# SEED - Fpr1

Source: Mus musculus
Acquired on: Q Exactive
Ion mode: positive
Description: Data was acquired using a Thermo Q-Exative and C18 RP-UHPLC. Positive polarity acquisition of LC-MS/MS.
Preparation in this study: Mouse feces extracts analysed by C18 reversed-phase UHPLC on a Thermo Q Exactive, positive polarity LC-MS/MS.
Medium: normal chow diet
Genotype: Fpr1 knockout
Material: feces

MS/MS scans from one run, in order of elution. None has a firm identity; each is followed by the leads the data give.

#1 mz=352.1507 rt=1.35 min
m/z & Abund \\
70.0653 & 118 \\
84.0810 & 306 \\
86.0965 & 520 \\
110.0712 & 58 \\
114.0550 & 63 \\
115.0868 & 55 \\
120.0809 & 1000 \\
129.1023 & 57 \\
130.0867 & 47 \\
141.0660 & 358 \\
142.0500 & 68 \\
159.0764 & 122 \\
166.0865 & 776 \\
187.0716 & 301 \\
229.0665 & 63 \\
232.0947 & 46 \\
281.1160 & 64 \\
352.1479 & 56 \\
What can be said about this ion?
Tentatively Ala-Asp-Phe, CC(N)C(=O)NC(CC(=O)O)C(=O)NC(Cc1ccccc1)C(=O)O or a related isomer (C16H21N3O6, [M+H]+).
Annotated peaks: 70.0653 = C4H8N+; 84.0810 = C5H10N+; 86.0965 = C5H12N+; 110.0712 = C5H8N3+; 114.0550 = C5H8NO2+; 115.0868 = C5H11N2O+; 120.0809 = C8H10N+; 129.1023 = C6H13N2O+; 130.0867 = C6H12NO2+; 141.0660 = C6H9N2O2+; 142.0500 = C6H8NO3+; 159.0764 = C6H11N2O3+; 166.0865 = C9H12NO2+; 187.0716 = C7H11N2O4+; 352.1479 = precursor
Chance of each structure for C16H21N3O6 [M+H]+: 65% Ala-Asp-Phe, CC(N)C(=O)NC(CC(=O)O)C(=O)NC(Cc1ccccc1)C(=O)O; 35% none of these

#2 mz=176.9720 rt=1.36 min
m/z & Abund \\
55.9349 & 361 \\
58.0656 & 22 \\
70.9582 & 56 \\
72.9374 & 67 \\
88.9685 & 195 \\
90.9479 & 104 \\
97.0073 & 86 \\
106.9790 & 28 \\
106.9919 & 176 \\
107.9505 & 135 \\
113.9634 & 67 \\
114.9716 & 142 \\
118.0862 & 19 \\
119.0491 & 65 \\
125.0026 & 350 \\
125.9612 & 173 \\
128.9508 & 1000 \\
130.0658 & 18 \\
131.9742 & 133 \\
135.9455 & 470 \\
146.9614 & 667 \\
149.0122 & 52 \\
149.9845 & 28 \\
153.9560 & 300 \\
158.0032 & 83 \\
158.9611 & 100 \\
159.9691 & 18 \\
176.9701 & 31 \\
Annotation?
Likely inorganic or metal-containing ion.

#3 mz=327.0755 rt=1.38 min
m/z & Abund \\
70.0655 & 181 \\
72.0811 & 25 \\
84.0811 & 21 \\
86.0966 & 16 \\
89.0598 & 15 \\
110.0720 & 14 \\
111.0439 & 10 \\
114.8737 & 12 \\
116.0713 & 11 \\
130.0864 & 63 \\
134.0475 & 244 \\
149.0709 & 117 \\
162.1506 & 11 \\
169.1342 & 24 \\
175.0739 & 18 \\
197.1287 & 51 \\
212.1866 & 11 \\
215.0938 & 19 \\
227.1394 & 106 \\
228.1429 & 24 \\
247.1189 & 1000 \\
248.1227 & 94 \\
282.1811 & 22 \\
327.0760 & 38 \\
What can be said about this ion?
Mass differences fit SO3 to 247.1189. Low-mass fragments fit 130.0864 C6H12NO2+, 70.0655 C4H8N+. Possible markers: 70.0655 (proline immonium). Formula candidates: C12H15N4O5S+ (69% of fragment height).

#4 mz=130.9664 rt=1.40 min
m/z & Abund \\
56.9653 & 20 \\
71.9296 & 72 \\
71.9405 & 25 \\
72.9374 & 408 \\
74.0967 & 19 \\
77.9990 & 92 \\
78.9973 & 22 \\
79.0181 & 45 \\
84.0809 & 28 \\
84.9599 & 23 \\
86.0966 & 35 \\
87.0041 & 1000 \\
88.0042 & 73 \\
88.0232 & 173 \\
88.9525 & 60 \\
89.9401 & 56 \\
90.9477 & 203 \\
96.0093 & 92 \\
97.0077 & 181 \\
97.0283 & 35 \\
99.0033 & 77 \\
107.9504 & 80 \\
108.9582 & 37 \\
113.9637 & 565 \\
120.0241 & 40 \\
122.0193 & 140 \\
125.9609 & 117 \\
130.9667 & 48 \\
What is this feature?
Likely iron adduct ion: FeC2H5NO2+.

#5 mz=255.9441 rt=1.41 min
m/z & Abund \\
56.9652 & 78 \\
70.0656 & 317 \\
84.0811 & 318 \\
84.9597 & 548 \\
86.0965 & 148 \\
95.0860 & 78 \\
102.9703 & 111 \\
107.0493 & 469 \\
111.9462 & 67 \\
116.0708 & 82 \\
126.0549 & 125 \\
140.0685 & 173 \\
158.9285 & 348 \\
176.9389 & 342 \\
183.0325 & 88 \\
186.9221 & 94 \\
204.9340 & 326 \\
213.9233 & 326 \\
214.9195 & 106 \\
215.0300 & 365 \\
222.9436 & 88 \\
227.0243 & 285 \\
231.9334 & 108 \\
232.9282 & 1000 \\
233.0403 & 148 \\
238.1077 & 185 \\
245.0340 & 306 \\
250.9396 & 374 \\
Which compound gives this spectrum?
Likely inorganic or metal-containing ion. This scan alone may not settle the call.

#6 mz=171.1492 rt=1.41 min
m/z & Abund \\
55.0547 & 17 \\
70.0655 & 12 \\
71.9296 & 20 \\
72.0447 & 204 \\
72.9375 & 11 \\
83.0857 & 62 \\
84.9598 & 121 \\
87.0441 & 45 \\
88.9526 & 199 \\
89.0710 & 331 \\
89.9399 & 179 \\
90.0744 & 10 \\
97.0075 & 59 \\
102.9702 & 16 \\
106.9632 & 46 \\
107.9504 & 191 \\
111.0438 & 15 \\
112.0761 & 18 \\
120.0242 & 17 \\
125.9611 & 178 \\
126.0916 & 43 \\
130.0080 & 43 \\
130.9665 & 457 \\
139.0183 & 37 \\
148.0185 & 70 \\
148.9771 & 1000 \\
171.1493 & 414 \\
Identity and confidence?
Ion formula probably C9H19N2O+. Much of the strong signal is not assigned to this ion.

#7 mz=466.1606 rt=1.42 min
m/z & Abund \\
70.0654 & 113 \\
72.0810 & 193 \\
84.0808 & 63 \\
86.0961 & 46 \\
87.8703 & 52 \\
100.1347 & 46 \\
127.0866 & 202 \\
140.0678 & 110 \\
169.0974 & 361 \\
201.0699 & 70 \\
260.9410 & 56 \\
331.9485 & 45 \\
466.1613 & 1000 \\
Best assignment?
Low-mass fragments fit 169.0974 C8H13N2O2+, 127.0866 C6H11N2O+, 86.0961 C5H12N+, 84.0808 C5H10N+, 72.0810 C4H10N+, 70.0654 C4H8N+. Possible markers: 84.0808 (lysine or pipecolate immonium), 70.0654 (proline immonium). Formula candidates: C24H24N3O7+ (68% of fragment height).

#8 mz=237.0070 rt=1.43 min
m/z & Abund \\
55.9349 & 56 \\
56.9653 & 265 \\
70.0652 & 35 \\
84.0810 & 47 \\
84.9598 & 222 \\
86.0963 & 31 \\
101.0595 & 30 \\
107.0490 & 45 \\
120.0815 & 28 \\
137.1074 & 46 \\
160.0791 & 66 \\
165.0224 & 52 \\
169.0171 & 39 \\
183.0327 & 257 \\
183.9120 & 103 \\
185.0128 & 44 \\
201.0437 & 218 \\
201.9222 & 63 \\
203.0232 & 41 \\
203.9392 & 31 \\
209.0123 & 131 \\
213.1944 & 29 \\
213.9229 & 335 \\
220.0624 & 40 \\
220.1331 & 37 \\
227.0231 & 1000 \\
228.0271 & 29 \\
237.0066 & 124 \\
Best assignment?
Likely calcium adduct ion: CaC9H9O5+.

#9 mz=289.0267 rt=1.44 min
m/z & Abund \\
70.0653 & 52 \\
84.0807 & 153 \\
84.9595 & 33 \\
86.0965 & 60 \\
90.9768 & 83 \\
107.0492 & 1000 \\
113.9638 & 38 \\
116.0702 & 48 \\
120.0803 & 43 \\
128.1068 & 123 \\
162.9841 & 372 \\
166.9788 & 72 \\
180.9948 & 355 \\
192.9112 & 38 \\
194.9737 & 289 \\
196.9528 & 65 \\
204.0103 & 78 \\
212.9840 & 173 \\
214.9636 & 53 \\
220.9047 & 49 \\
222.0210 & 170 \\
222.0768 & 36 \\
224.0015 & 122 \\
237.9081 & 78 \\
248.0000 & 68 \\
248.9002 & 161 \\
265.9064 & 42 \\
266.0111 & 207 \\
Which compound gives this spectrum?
Likely inorganic or metal-containing ion.

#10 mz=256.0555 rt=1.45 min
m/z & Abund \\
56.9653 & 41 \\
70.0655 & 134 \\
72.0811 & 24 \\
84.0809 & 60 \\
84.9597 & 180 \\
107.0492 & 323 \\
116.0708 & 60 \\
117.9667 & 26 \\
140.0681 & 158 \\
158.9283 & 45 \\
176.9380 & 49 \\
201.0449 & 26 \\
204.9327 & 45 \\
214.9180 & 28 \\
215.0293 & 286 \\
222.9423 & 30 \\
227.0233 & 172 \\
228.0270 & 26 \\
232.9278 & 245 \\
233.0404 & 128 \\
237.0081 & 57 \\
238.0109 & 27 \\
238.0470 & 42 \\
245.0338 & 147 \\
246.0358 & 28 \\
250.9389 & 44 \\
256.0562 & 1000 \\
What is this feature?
Low-mass fragments fit 70.0655 C4H8N+. Possible markers: 70.0655 (proline immonium).

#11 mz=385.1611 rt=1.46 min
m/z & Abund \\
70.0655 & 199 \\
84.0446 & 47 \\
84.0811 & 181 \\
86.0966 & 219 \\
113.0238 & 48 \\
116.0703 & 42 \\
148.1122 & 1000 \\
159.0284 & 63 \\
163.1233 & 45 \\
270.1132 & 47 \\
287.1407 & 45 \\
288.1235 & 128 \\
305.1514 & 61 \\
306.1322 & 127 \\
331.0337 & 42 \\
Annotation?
Low-mass fragments fit 148.1122 C10H14N+, 86.0966 C5H12N+, 84.0811 C5H10N+, 70.0655 C4H8N+. Possible markers: 86.0966 (leucine or isoleucine immonium), 84.0811 (lysine or pipecolate immonium), 70.0655 (proline immonium). Formula candidates: C17H25N2O8+ (87% of fragment height).

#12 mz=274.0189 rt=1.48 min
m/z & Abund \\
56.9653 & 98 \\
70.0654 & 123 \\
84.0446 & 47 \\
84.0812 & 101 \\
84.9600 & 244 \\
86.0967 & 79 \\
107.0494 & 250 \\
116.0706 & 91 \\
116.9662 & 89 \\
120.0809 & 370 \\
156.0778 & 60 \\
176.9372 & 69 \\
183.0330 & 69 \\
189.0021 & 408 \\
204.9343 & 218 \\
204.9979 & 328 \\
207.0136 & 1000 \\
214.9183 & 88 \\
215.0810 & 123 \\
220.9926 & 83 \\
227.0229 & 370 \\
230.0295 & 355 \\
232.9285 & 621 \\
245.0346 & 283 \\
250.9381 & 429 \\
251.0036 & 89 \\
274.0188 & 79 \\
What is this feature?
Mass differences fit CO2 to 230.0295. Low-mass fragments fit 70.0654 C4H8N+.

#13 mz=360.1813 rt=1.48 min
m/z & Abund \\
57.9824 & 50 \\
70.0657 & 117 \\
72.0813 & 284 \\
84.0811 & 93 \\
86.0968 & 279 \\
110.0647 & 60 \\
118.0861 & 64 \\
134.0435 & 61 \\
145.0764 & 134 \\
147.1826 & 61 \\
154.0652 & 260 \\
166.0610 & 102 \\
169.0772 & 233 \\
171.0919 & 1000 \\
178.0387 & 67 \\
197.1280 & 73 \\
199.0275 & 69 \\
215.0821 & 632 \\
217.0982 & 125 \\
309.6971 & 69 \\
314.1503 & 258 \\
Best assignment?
Low-mass fragments fit 171.0919 C11H11N2+, 145.0764 C9H9N2+, 118.0861 C5H12NO2+, 86.0968 C5H12N+, 84.0811 C5H10N+, 72.0813 C4H10N+, 70.0657 C4H8N+. Possible markers: 86.0968 (leucine or isoleucine immonium).

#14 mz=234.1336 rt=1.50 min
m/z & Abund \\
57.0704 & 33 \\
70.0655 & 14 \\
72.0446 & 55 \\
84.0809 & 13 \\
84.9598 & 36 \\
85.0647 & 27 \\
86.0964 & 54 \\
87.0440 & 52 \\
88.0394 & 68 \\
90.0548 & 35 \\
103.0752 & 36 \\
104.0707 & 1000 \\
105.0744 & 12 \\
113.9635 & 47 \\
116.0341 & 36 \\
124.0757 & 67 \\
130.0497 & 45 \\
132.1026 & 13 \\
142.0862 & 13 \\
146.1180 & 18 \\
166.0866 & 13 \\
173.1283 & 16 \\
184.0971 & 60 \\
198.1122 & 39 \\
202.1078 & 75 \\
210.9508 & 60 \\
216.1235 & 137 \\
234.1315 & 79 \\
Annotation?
[M+H]+ of C10H19NO5; best candidate, uncertain: Methyl pantothenate, COC(=O)CCNC(=O)C(O)C(C)(C)CO. Class: Carboxylic acids and derivatives.
Annotated peaks: 72.0446 = C3H6NO+; 86.0964 = C5H12N+; 87.0440 = C4H7O2+; 88.0394 = C3H6NO2+; 104.0707 = C4H10NO2+; 124.0757 = C7H10NO+; 130.0497 = C5H8NO3+; 184.0971 = C9H14NO3+ loss of CH6O2; 202.1078 = C9H16NO4+ loss of CH4O; 216.1235 = C10H18NO4+ loss of H2O; 234.1315 = precursor
Chance of each structure for C10H19NO5 [M+H]+: 64% Methyl pantothenate, COC(=O)CCNC(=O)C(O)C(C)(C)CO; 36% none of these

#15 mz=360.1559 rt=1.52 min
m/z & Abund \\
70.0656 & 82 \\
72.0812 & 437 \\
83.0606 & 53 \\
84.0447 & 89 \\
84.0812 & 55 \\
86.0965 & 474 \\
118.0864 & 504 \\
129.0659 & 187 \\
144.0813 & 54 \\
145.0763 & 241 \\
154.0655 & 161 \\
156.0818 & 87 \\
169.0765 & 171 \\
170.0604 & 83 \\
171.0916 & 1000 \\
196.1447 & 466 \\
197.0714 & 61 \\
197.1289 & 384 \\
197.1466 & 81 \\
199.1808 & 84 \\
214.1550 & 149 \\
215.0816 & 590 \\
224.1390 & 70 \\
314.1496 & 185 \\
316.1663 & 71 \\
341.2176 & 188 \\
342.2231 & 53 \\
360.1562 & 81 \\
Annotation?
C18H22N3O5+; most likely C18H21N3O5 as [M+H]+. No structure assigned.
Annotated peaks: 70.0656 = C4H8N+; 72.0812 = C4H10N+; 83.0606 = C4H7N2+; 84.0447 = C4H6NO+; 84.0812 = C5H10N+; 86.0965 = C5H12N+; 118.0864 = C5H12NO2+; 129.0659 = C5H9N2O2+; 144.0813 = C10H10N+; 145.0763 = C9H9N2+; 154.0655 = C11H8N+; 156.0818 = C11H10N+; 169.0765 = C11H9N2+; 170.0604 = C11H8NO+; 171.0916 = C11H11N2+; 196.1447 = C10H18N3O+; 197.0714 = C12H9N2O+; 197.1289 = C10H17N2O2+; 215.0816 = C12H11N2O2+; 224.1390 = C11H18N3O2+; 314.1496 = C17H20N3O3+ loss of CH2O2; 316.1663 = C17H22N3O3+ loss of CO2; 360.1562 = precursor
Chance of each structure for C18H21N3O5 [M+H]+: 10% CC(C)C(NC(=O)C1Cc2c([nH]c3ccccc23)C(C(=O)O)N1)C(=O)O (in silico); 90% none of these

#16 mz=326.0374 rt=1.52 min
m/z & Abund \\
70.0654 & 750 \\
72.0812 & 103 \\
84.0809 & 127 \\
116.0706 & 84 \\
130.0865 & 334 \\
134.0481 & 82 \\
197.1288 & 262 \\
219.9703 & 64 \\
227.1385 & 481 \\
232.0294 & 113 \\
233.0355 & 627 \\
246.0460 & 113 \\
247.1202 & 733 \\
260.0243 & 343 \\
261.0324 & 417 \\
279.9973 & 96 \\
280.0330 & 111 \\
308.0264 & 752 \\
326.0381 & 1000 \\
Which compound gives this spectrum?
Likely Urothion, CSc1c(C(O)CO)sc2nc3nc(N)[nH]c(=O)c3nc12 (C11H11N5O3S2, [M+H]+).
Annotated peaks: 70.0654 = C4H8N+; 134.0481 = C7H6N2O+•; 232.0294 = C9H6N5OS+ loss of C2H6O2S; 233.0355 = C9H7N5OS+•; 260.0243 = C10H6N5O2S+ loss of CH6OS; 261.0324 = C10H7N5O2S+•; 280.0330 = C10H10N5OS2+ loss of CH2O2; 308.0264 = C11H10N5O2S2+ loss of H2O; 326.0381 = precursor
Chance of each structure for C11H11N5O3S2 [M+H]+: 71% Urothion, CSc1c(C(O)CO)sc2nc3nc(N)[nH]c(=O)c3nc12; 29% none of these

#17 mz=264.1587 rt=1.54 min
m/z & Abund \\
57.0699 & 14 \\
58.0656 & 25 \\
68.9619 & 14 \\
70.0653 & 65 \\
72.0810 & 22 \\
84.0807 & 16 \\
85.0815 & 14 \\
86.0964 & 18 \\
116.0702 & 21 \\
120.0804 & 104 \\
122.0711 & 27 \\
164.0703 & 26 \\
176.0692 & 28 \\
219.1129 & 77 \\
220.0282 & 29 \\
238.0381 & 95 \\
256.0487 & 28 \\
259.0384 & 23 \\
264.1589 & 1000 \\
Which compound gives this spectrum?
The ion is C15H22NO3+. This scan alone may not settle the call.

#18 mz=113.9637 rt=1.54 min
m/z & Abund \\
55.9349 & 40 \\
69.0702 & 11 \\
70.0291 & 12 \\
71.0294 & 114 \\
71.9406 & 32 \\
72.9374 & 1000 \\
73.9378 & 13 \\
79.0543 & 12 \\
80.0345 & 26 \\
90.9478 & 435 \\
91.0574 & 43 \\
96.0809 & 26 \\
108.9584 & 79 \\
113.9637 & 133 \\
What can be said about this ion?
Likely iron adduct ion: FeC2H4NO+.

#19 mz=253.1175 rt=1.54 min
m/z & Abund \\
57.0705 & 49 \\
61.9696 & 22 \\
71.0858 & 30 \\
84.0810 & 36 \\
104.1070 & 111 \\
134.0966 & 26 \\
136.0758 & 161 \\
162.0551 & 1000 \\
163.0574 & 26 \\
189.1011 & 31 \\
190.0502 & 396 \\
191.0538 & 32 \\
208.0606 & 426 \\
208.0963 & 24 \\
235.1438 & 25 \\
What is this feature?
C12H17N2O4+; most likely C12H13NO4 as [M+NH4]+. No structure assigned.
Annotated peaks: 57.0705 = C4H9+; 136.0758 = C8H10NO+; 162.0551 = C9H8NO2+ loss of C3H9NO2; 190.0502 = C10H8NO3+ loss of C2H9NO; 208.0606 = C10H10NO4+ loss of C2H7N
